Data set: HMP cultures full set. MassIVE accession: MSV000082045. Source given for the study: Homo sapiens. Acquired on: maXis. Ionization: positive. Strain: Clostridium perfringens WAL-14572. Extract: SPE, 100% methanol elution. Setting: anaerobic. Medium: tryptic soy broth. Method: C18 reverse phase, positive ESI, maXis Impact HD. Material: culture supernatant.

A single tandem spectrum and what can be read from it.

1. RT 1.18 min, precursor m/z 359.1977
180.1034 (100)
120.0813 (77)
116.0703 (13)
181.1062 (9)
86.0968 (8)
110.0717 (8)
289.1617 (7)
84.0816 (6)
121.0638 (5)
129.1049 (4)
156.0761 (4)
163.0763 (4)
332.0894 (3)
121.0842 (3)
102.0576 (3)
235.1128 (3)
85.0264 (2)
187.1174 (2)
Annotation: Tentative composition C20H27N2O4+.
Peak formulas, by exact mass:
- m/z 84.0816 C5H10N+
- m/z 86.0968 C5H12N+
- m/z 116.0703 C5H10NO2+
- m/z 180.1034 C10H14NO2+
